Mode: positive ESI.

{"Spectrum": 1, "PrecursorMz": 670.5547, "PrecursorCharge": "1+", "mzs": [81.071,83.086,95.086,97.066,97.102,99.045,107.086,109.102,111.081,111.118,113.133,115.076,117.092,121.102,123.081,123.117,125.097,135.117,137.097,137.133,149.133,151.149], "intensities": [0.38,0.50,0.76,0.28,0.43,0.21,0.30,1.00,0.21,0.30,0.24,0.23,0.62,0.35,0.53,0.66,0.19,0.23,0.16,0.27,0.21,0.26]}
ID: Small ions: 151.149 C11H19+, 149.133 C11H17+, 137.133 C10H17+, 137.097 C9H13O+, 135.117 C10H15+, 125.097 C8H13O+, 123.117 C9H15+, 123.081 C8H11O+, 121.102 C9H13+, 117.092 C6H13O2+, 115.076 C6H11O2+, 113.133 C8H17+, 111.118 C8H15+, 111.081 C7H11O+, 109.102 C8H13+, 107.086 C8H11+, 99.045 C5H7O2+, 97.102 C7H13+, 97.066 C6H9O+, 95.086 C7H11+, 83.086 C6H11+, 81.071 C6H9+. Ranked ion formulas (unconfirmed): C39H77NO5P+ (score 0.29, explains 100%); C41H72N3O4+ (score 0.08, explains 100%). RT 8.3 min.

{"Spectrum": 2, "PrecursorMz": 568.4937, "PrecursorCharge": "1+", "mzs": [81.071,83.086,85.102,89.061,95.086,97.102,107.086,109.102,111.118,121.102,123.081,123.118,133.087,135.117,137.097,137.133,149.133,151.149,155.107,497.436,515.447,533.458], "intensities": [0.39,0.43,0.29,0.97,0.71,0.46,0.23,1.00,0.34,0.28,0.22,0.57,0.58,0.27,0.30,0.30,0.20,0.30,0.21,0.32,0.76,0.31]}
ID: Likely formula C34H62O5 ([M+NH4]+, ion C34H66NO5+). Estimated probability 0.88. RT 8.3 min.
Fragment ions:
- 81.071 C6H9+
- 83.086 C6H11+
- 85.102 C6H13+
- 95.086 C7H11+
- 97.102 C7H13+
- 107.086 C8H11+
- 109.102 C8H13+
- 111.118 C8H15+
- 121.102 C9H13+
- 123.081 C8H11O+
- 123.118 C9H15+
- 135.117 C10H15+
- 137.097 C9H13O+
- 137.133 C10H17+
- 149.133 C11H17+
- 151.149 C11H19+
- 155.107 C9H15O2+
- 497.436 C34H57O2+ loss of H9NO3
- 515.447 C34H59O3+ loss of 2 H2O + NH3
- 533.458 C34H61O4+ loss of H2O + NH3

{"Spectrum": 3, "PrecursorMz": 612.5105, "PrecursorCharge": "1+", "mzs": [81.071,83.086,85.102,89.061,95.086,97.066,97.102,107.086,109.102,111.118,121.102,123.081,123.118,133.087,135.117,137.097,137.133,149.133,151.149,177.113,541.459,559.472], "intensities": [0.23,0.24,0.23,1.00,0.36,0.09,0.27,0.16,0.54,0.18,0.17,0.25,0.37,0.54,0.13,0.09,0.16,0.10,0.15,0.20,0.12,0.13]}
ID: Small ions: 151.149 C11H19+, 149.133 C11H17+, 137.133 C10H17+, 137.097 C9H13O+, 135.117 C10H15+, 133.087 C6H13O3+, 123.118 C9H15+, 123.081 C8H11O+, 121.102 C9H13+, 111.118 C8H15+, 109.102 C8H13+, 107.086 C8H11+, 97.102 C7H13+, 97.066 C6H9O+, 95.086 C7H11+, 89.061 C4H9O2+, 85.102 C6H13+, 83.086 C6H11+, 81.071 C6H9+. Possible markers: 133.087 (polyethylene glycol unit), 89.061 (polyethylene glycol unit). RT 8.3 min.

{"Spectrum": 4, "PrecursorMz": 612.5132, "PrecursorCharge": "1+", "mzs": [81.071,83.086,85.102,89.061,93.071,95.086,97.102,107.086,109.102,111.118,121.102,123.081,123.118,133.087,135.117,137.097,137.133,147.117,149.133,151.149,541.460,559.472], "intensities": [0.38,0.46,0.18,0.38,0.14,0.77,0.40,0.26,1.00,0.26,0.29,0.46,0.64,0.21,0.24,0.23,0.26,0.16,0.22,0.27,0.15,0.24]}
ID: Small ions: 151.149 C11H19+, 149.133 C11H17+, 147.117 C11H15+, 137.133 C10H17+, 137.097 C9H13O+, 135.117 C10H15+, 133.087 C6H13O3+, 123.118 C9H15+, 123.081 C8H11O+, 121.102 C9H13+, 111.118 C8H15+, 109.102 C8H13+, 107.086 C8H11+, 97.102 C7H13+, 95.086 C7H11+, 93.071 C7H9+, 89.061 C4H9O2+, 85.102 C6H13+, 83.086 C6H11+, 81.071 C6H9+. Possible markers: 133.087 (polyethylene glycol unit), 89.061 (polyethylene glycol unit). RT 8.4 min.

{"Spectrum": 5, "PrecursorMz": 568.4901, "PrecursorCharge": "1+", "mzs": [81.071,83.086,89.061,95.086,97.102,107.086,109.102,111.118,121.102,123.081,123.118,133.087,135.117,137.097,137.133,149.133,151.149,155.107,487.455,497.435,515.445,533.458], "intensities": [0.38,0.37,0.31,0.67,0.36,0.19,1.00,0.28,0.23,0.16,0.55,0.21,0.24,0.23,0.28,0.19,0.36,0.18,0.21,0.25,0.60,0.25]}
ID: Small ions: 155.107 C9H15O2+, 151.149 C11H19+, 149.133 C11H17+, 137.133 C10H17+, 137.097 C9H13O+, 135.117 C10H15+, 133.087 C6H13O3+, 123.118 C9H15+, 123.081 C8H11O+, 121.102 C9H13+, 111.118 C8H15+, 109.102 C8H13+, 107.086 C8H11+, 97.102 C7H13+, 95.086 C7H11+, 89.061 C4H9O2+, 83.086 C6H11+, 81.071 C6H9+. Possible markers: 133.087 (polyethylene glycol unit), 89.061 (polyethylene glycol unit). RT 8.4 min.

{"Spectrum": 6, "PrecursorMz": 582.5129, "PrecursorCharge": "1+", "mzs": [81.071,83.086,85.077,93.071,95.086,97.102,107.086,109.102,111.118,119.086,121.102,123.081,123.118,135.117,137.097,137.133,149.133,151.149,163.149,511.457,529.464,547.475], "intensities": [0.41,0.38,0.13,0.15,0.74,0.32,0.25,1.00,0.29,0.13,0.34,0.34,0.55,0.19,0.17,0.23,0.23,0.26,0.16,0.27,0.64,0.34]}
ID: Precursor loses H2O + NH3 to 547.475. Ranked ion formulas (unconfirmed): C35H68NO5+ (score 0.58, explains 96%). If right, neutral C35H64O5, [M+NH4]+. Under C35H68NO5+: main product ions: 547.475 C35H63O4+, 529.464 C35H61O3+, 163.149 C12H19+, 151.149 C11H19+, 149.133 C11H17+, 137.133 C10H17+, 137.097 C9H13O+, 135.117 C10H15+, 123.118 C9H15+, 123.081 C8H11O+, 121.102 C9H13+, 119.086 C9H11+, 111.118 C8H15+, 109.102 C8H13+, 107.086 C8H11+, 97.102 C7H13+, 95.086 C7H11+, 93.071 C7H9+, 83.086 C6H11+, 81.071 C6H9+. RT 8.4 min.

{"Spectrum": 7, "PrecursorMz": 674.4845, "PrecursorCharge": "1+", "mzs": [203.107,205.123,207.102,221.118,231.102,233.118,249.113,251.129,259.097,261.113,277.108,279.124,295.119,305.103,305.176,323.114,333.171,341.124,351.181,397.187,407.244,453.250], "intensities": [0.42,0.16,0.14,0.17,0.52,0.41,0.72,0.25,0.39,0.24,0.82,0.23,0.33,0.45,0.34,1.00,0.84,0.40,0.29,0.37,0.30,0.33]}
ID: Unassigned. RT 8.4 min.

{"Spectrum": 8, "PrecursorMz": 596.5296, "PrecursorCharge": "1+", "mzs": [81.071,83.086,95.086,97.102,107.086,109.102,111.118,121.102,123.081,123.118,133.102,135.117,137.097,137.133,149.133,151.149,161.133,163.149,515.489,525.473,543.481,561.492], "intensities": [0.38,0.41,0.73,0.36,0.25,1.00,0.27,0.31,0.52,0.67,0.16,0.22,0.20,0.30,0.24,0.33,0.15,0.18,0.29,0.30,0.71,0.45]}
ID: Likely formula C36H66O5 ([M+NH4]+, ion C36H70NO5+). This scan alone may not settle the call. Estimated probability 0.79. RT 8.4 min.
Fragment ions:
- 81.071 C6H9+
- 83.086 C6H11+
- 95.086 C7H11+
- 97.102 C7H13+
- 107.086 C8H11+
- 109.102 C8H13+
- 111.118 C8H15+
- 121.102 C9H13+
- 123.081 C8H11O+
- 123.118 C9H15+
- 133.102 C10H13+
- 135.117 C10H15+
- 137.097 C9H13O+
- 137.133 C10H17+
- 149.133 C11H17+
- 151.149 C11H19+
- 161.133 C12H17+
- 163.149 C12H19+
- 543.481 C36H63O3+ loss of 2 H2O + NH3
- 561.492 C36H65O4+ loss of H2O + NH3

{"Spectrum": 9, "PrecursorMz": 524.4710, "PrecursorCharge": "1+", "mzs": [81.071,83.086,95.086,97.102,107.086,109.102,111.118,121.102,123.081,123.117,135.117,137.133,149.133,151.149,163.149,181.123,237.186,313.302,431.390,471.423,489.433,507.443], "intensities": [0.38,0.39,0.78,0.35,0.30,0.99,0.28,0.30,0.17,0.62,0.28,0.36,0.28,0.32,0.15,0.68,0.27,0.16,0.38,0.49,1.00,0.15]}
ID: Likely formula C32H58O4 ([M+NH4]+, ion C32H62NO4+). Estimated probability 0.77. RT 8.4 min.
Fragment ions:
- 81.071 C6H9+
- 83.086 C6H11+
- 95.086 C7H11+
- 97.102 C7H13+
- 107.086 C8H11+
- 109.102 C8H13+
- 111.118 C8H15+
- 121.102 C9H13+
- 123.081 C8H11O+
- 123.117 C9H15+
- 135.117 C10H15+
- 137.133 C10H17+
- 149.133 C11H17+
- 151.149 C11H19+
- 163.149 C12H19+
- 181.123 C11H17O2+
- 237.186 C15H25O2+
- 431.390 C29H51O2+ loss of C3H11NO2
- 471.423 C32H55O2+ loss of 2 H2O + NH3
- 489.433 C32H57O3+ loss of H2O + NH3
- 507.443 C32H59O4+ loss of NH3

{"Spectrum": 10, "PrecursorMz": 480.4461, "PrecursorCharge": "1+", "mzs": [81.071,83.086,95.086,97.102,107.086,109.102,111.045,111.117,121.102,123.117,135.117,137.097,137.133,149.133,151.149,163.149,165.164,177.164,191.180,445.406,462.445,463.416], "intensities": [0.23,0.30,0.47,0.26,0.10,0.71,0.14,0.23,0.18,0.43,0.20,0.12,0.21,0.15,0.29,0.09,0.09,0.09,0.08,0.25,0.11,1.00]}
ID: Small ions: 165.164 C12H21+, 163.149 C12H19+, 151.149 C11H19+, 149.133 C11H17+, 137.133 C10H17+, 137.097 C9H13O+, 135.117 C10H15+, 123.117 C9H15+, 121.102 C9H13+, 111.117 C8H15+, 111.045 C6H7O2+, 109.102 C8H13+, 107.086 C8H11+, 97.102 C7H13+, 95.086 C7H11+, 83.086 C6H11+, 81.071 C6H9+. RT 8.4 min.

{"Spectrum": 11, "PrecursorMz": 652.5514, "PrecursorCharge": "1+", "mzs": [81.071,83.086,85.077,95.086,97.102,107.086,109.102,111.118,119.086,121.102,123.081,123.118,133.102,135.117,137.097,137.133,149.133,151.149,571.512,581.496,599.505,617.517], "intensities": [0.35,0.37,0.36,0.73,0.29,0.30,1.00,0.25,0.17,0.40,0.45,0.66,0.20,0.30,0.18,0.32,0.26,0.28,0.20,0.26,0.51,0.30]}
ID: Precursor loses H2O + NH3 to 617.517. Small ions: 151.149 C11H19+, 149.133 C11H17+, 137.133 C10H17+, 137.097 C9H13O+, 135.117 C10H15+, 133.102 C10H13+, 123.118 C9H15+, 123.081 C8H11O+, 121.102 C9H13+, 119.086 C9H11+, 111.118 C8H15+, 109.102 C8H13+, 107.086 C8H11+, 97.102 C7H13+, 95.086 C7H11+, 85.077 C4H9N2+, 83.086 C6H11+, 81.071 C6H9+. Ranked ion formulas (unconfirmed): C39H74NO6+ (score 0.43, explains 95%). RT 8.5 min.

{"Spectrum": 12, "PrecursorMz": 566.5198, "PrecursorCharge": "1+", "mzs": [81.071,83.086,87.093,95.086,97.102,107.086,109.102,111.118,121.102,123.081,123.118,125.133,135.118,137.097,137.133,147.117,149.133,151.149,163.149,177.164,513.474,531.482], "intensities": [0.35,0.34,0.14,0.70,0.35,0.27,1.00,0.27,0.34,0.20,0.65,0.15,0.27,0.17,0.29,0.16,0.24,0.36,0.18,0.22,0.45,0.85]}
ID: Precursor loses H2O + NH3 to 531.482. Small ions: 163.149 C12H19+, 151.149 C11H19+, 149.133 C11H17+, 147.117 C11H15+, 137.133 C10H17+, 137.097 C9H13O+, 135.118 C10H15+, 125.133 C9H17+, 123.118 C9H15+, 123.081 C8H11O+, 121.102 C9H13+, 111.118 C8H15+, 109.102 C8H13+, 107.086 C8H11+, 97.102 C7H13+, 95.086 C7H11+, 87.093 C4H11N2+, 83.086 C6H11+, 81.071 C6H9+. RT 8.5 min.

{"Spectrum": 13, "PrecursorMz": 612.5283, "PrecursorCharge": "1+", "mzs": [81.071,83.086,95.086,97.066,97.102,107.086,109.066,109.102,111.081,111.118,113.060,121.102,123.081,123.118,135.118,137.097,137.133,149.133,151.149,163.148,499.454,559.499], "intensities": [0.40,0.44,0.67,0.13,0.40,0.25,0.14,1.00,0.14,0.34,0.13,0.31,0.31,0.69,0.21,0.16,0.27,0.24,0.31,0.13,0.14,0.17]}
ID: Small ions: 163.148 C12H19+, 151.149 C11H19+, 149.133 C11H17+, 137.133 C10H17+, 137.097 C9H13O+, 135.118 C10H15+, 123.118 C9H15+, 123.081 C8H11O+, 121.102 C9H13+, 113.060 C6H9O2+, 111.118 C8H15+, 111.081 C7H11O+, 109.102 C8H13+, 109.066 C7H9O+, 107.086 C8H11+, 97.102 C7H13+, 97.066 C6H9O+, 95.086 C7H11+, 83.086 C6H11+, 81.071 C6H9+. RT 8.5 min.

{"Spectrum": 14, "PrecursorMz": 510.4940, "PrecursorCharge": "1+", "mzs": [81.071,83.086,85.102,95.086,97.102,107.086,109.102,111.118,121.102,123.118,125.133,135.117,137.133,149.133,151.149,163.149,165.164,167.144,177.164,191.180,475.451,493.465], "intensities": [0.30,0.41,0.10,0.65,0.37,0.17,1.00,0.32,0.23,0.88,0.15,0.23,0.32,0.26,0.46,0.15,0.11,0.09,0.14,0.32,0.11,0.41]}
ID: Small ions: 167.144 C11H19O+, 165.164 C12H21+, 163.149 C12H19+, 151.149 C11H19+, 149.133 C11H17+, 137.133 C10H17+, 135.117 C10H15+, 125.133 C9H17+, 123.118 C9H15+, 121.102 C9H13+, 111.118 C8H15+, 109.102 C8H13+, 107.086 C8H11+, 97.102 C7H13+, 95.086 C7H11+, 85.102 C6H13+, 83.086 C6H11+, 81.071 C6H9+. RT 8.5 min.

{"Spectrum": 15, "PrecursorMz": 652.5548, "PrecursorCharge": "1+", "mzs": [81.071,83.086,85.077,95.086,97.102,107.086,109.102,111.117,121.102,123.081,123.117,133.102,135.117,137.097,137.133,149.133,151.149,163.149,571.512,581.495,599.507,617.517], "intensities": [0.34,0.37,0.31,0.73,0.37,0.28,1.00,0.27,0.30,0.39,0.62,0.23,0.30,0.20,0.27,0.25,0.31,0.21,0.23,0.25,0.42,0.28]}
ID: Precursor loses H2O + NH3 to 617.517. Ranked ion formulas (unconfirmed): C39H74NO6+ (score 0.61, explains 95%). If right, neutral C39H70O6, [M+NH4]+. Under C39H74NO6+: assigned ions: 617.517 C39H69O5+, 599.507 C39H67O4+, 581.495 C39H65O3+, 571.512 C38H67O3+, 163.149 C12H19+, 151.149 C11H19+, 149.133 C11H17+, 137.133 C10H17+, 137.097 C9H13O+, 135.117 C10H15+, 133.102 C10H13+, 123.117 C9H15+, 123.081 C8H11O+, 121.102 C9H13+, 111.117 C8H15+, 109.102 C8H13+, 107.086 C8H11+, 97.102 C7H13+, 95.086 C7H11+, 83.086 C6H11+, 81.071 C6H9+. RT 8.5 min.

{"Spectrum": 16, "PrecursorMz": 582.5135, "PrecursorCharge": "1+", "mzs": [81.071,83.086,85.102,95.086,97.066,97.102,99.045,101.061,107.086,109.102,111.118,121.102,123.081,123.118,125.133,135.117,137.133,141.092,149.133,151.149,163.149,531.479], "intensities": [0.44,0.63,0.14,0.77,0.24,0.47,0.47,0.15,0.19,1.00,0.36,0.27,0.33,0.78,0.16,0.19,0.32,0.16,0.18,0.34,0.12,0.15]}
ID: Small ions: 163.149 C12H19+, 151.149 C11H19+, 149.133 C11H17+, 141.092 C8H13O2+, 137.133 C10H17+, 135.117 C10H15+, 125.133 C9H17+, 123.118 C9H15+, 123.081 C8H11O+, 121.102 C9H13+, 111.118 C8H15+, 109.102 C8H13+, 107.086 C8H11+, 101.061 C5H9O2+, 99.045 C5H7O2+, 97.102 C7H13+, 97.066 C6H9O+, 95.086 C7H11+, 85.102 C6H13+, 83.086 C6H11+, 81.071 C6H9+. Ranked ion formulas (unconfirmed): C35H68NO5+ (score 0.48, explains 100%). RT 8.5 min.

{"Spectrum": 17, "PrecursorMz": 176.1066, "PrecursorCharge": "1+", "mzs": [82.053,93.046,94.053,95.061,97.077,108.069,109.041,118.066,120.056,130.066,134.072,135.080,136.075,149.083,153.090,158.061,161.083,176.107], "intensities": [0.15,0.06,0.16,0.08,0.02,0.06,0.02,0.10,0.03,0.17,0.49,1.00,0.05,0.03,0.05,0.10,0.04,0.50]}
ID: Precursor loses C2H6O to 130.066. Small ions: 134.072 C7H8N3+, 130.066 C9H8N+, 118.066 C8H8N+. Possible markers: 130.066 (indole methylene). RT 8.5 min.

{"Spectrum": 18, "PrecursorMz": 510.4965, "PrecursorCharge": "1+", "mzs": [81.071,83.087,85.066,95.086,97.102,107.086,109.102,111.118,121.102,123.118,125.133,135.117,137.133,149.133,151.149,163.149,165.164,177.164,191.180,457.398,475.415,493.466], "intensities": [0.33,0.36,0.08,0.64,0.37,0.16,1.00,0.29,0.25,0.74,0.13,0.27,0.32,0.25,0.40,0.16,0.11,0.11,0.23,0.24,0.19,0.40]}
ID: Small ions: 165.164 C12H21+, 163.149 C12H19+, 151.149 C11H19+, 149.133 C11H17+, 137.133 C10H17+, 135.117 C10H15+, 125.133 C9H17+, 123.118 C9H15+, 121.102 C9H13+, 111.118 C8H15+, 109.102 C8H13+, 107.086 C8H11+, 97.102 C7H13+, 95.086 C7H11+, 85.066 C5H9O+, 83.087 C6H11+, 81.071 C6H9+. RT 8.5 min.

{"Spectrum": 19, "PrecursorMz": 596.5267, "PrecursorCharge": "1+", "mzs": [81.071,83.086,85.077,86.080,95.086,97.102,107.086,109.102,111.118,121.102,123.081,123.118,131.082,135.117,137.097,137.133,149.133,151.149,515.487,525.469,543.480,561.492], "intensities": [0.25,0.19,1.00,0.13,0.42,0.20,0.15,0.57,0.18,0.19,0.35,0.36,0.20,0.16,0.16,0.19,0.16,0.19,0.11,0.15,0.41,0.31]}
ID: Likely formula C36H66O5 ([M+NH4]+, ion C36H70NO5+). Estimated probability 0.98. RT 8.5 min.
Fragment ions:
- 81.071 C6H9+
- 83.086 C6H11+
- 95.086 C7H11+
- 97.102 C7H13+
- 107.086 C8H11+
- 109.102 C8H13+
- 111.118 C8H15+
- 121.102 C9H13+
- 123.081 C8H11O+
- 123.118 C9H15+
- 135.117 C10H15+
- 137.097 C9H13O+
- 137.133 C10H17+
- 149.133 C11H17+
- 151.149 C11H19+
- 525.469 C36H61O2+ loss of H9NO3
- 543.480 C36H63O3+ loss of 2 H2O + NH3
- 561.492 C36H65O4+ loss of H2O + NH3

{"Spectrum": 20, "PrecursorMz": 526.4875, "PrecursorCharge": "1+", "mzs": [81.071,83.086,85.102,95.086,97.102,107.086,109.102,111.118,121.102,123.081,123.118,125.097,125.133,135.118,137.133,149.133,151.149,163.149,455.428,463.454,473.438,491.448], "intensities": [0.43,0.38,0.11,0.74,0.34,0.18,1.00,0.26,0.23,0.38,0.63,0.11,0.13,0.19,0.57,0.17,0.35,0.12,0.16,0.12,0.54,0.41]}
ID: Likely formula C32H60O4 ([M+NH4]+, ion C32H64NO4+). Estimated probability 0.86. RT 8.5 min.
Possible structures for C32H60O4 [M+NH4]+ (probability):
- 10% [4,5-dimethyl-1-(6-oxooxan-2-yl)tricosan-2-yl] acetate, CCCCCCCCCCCCCCCCCCC(C)C(C)CC(CC1CCCC(=O)O1)OC(C)=O
- 90% other
Fragment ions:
- 81.071 C6H9+
- 83.086 C6H11+
- 85.102 C6H13+
- 95.086 C7H11+
- 97.102 C7H13+
- 107.086 C8H11+
- 109.102 C8H13+
- 111.118 C8H15+
- 121.102 C9H13+
- 123.081 C8H11O+
- 123.118 C9H15+
- 125.097 C8H13O+
- 125.133 C9H17+
- 135.118 C10H15+
- 137.133 C10H17+
- 149.133 C11H17+
- 151.149 C11H19+
- 163.149 C12H19+
- 455.428 C32H55O+ loss of H9NO3
- 463.454 C31H59O2+ loss of CH5NO2
- 473.438 C32H57O2+ loss of 2 H2O + NH3
- 491.448 C32H59O3+ loss of H2O + NH3

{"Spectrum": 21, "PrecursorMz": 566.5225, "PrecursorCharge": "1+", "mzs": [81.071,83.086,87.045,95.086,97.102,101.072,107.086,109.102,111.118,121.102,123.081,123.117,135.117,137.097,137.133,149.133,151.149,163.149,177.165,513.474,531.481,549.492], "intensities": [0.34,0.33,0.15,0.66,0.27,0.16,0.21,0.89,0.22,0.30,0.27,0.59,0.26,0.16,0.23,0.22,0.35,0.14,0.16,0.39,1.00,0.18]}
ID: Small ions: 163.149 C12H19+, 151.149 C11H19+, 149.133 C11H17+, 137.133 C10H17+, 137.097 C9H13O+, 135.117 C10H15+, 123.117 C9H15+, 123.081 C8H11O+, 121.102 C9H13+, 111.118 C8H15+, 109.102 C8H13+, 107.086 C8H11+, 101.072 C4H9N2O+, 97.102 C7H13+, 95.086 C7H11+, 87.045 C4H7O2+, 83.086 C6H11+, 81.071 C6H9+. RT 8.5 min.

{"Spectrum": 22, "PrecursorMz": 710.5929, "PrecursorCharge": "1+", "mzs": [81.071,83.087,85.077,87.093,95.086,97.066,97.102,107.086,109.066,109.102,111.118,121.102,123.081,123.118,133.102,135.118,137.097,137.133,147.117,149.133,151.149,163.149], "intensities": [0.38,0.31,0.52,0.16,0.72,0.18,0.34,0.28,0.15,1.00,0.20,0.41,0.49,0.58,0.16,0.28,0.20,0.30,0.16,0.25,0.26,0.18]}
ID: Likely formula C42H76O7 ([M+NH4]+, ion C42H80NO7+). Estimated probability 0.86. RT 8.6 min.
Fragment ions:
- 81.071 C6H9+
- 83.087 C6H11+
- 95.086 C7H11+
- 97.066 C6H9O+
- 97.102 C7H13+
- 107.086 C8H11+
- 109.066 C7H9O+
- 109.102 C8H13+
- 111.118 C8H15+
- 121.102 C9H13+
- 123.081 C8H11O+
- 123.118 C9H15+
- 133.102 C10H13+
- 135.118 C10H15+
- 137.097 C9H13O+
- 137.133 C10H17+
- 147.117 C11H15+
- 149.133 C11H17+
- 151.149 C11H19+
- 163.149 C12H19+

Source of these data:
Listed for the study as a whole: Epicoccum, Bacillus
Mass spectrometer: Q Exactive
Preparation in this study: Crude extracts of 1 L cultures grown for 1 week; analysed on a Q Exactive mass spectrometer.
Time: 1 week
Material: crude extract of culture
Dataset: Florida Citrus Strains crude extracts - 02212020
